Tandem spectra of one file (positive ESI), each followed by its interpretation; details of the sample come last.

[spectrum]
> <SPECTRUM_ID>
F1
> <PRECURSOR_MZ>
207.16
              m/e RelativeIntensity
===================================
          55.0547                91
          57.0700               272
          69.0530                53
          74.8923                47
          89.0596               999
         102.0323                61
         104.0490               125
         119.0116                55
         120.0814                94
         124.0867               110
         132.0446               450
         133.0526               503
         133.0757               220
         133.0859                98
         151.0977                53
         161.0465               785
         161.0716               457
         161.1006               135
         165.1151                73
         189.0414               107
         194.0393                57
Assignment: By mass alone: 133.0757 C8H9N2+, 89.0596 C4H9O2+, 57.0700 C4H9+. Often a marker: 89.0596 (polyethylene glycol unit); isomers are possible. Eluted at 746 s.

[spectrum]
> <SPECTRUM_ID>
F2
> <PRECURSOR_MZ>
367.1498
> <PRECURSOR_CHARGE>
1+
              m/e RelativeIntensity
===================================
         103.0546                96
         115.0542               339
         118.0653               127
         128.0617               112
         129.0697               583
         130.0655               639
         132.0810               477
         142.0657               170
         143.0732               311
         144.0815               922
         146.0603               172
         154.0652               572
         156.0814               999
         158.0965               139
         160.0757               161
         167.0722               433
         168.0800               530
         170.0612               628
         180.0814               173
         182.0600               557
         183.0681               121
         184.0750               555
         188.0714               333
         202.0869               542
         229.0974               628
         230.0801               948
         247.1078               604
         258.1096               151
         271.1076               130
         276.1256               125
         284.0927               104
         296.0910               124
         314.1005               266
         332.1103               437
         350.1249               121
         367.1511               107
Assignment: By mass alone: 156.0814 C11H10N+, 130.0655 C9H8N+, 129.0697 C10H9+. Often a marker: 130.0655 (indole methylene); isomers are possible. Eluted at 746 s.

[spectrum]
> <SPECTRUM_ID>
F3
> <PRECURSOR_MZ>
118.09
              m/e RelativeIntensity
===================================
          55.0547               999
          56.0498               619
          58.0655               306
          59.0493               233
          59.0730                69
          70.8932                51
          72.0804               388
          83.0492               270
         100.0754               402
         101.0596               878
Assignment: No annotation. Eluted at 747 s.

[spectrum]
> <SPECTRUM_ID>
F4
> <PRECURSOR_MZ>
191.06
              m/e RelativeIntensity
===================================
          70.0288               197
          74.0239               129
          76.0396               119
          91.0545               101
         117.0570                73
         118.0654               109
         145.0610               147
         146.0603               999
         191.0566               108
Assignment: By mass alone: 76.0396 C2H6NO2+, 74.0239 C2H4NO2+, 70.0288 C3H4NO+. Eluted at 747 s.

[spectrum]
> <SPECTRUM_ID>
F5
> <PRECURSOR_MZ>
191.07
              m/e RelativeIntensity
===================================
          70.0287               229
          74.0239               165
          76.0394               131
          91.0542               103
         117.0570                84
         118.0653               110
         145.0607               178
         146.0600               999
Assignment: By mass alone: 118.0653 C8H8N+, 91.0542 C7H7+, 70.0287 C3H4NO+. Eluted at 747 s.

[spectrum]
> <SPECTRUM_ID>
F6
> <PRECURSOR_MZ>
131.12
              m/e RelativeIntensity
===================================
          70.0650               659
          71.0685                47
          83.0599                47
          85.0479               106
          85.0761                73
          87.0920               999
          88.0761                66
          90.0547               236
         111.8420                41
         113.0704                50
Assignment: By mass alone: 88.0761 C4H10NO+, 87.0920 C4H11N2+, 85.0761 C4H9N2+. Eluted at 750 s.

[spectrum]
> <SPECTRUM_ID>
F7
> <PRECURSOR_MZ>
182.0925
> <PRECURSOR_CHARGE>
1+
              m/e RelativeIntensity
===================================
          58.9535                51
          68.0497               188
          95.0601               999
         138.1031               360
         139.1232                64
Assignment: By mass alone: 95.0601 C5H7N2+, 68.0497 C4H6N+. Eluted at 751 s.

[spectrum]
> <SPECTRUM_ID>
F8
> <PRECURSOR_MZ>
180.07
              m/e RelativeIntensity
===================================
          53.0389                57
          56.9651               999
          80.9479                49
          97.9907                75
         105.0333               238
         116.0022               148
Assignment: Likely calcium adduct ion: CaC8H14NO+. Confidence 0.64. Eluted at 751 s.

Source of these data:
Source: Homo sapiens
Acquired on: Q Exactive
Material: urine
Method: pHILIC, Q Exactive, positive mode MS/MS
Extract: chloroform/methanol/water (1:3:1)
Smoking: ExSmoker
Clinical group: resistant hypertension patients
Data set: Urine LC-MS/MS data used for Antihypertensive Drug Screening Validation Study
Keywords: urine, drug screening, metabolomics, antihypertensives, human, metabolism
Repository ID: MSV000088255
